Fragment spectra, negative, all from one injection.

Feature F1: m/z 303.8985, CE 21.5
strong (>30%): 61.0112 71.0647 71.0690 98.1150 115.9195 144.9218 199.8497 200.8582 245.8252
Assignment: Reads as inorganic or metal-containing ion. Retention 20.0 min.

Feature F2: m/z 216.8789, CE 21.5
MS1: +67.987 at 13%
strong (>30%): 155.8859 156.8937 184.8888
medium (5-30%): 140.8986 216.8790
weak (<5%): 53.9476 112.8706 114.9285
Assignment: Reads as inorganic or metal-containing ion. Retention 20.0 min.

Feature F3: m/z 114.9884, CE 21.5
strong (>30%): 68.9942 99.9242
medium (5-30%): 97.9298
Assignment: Reads as inorganic or metal-containing ion. A better scan would help confirm this. The spectrum may be mixed. Retention 20.0 min.

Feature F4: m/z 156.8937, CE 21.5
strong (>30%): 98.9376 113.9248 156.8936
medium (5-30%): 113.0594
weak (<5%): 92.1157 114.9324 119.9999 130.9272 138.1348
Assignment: Reads as inorganic or metal-containing ion. The spectrum may be mixed. Retention 20.0 min.

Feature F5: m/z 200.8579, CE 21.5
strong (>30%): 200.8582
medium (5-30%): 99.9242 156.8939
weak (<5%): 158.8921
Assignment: Reads as inorganic or metal-containing ion. Retention 20.0 min.

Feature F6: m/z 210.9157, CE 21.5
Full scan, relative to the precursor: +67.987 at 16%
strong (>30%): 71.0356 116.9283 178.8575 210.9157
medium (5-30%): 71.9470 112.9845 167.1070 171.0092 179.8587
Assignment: Reads as inorganic or metal-containing ion. Retention 20.0 min.

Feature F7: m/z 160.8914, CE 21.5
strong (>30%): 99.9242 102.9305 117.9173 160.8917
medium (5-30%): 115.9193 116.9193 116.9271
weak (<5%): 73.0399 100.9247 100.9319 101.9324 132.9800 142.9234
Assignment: Reads as inorganic or metal-containing ion. The spectrum may be mixed. Retention 20.0 min.

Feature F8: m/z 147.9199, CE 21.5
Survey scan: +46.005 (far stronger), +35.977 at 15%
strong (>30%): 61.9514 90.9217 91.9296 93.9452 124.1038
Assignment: Reads as inorganic or metal-containing ion. Retention 20.0 min.

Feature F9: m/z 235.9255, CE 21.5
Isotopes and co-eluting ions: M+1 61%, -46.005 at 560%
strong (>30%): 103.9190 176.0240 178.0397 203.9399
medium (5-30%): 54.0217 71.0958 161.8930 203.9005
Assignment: Reads as inorganic or metal-containing ion. Retention 20.0 min.

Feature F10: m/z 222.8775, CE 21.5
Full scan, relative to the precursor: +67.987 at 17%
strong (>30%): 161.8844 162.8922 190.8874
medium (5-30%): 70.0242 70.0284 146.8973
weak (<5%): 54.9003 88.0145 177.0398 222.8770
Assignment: Reads as inorganic or metal-containing ion. Retention 20.0 min.

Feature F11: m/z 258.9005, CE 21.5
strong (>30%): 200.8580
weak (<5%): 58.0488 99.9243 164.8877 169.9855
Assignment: Reads as inorganic or metal-containing ion. A better scan would help confirm this. Retention 20.0 min.

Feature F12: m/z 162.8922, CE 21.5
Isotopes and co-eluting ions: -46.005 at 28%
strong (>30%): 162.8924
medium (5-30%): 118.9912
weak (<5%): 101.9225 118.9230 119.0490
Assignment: Reads as inorganic or metal-containing ion. A better scan would help confirm this. Retention 20.0 min.

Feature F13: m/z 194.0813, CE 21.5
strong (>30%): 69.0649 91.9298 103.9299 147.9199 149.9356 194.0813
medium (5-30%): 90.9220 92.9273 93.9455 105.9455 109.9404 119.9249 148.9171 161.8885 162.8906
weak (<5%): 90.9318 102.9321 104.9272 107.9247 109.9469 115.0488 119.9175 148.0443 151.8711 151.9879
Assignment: Reads as inorganic or metal-containing ion. The spectrum may be mixed. Retention 20.1 min.

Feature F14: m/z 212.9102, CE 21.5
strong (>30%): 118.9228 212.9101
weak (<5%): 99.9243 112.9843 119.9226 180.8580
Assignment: Reads as inorganic or metal-containing ion. Retention 20.1 min.

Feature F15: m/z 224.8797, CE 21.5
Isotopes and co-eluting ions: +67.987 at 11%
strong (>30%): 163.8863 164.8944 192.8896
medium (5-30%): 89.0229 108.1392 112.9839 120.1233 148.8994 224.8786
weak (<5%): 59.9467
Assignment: Reads as inorganic or metal-containing ion. Retention 20.1 min.

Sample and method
Organism or sample type: Solanum lycopersicum
MS platform: Thermo Q Exactive Plus Orbitrap
Strain: Moneymaker
Treatment: hypoxia (48 h waterlogging)
Method: C30 reversed phase, negative mode
Material: roots
Extract: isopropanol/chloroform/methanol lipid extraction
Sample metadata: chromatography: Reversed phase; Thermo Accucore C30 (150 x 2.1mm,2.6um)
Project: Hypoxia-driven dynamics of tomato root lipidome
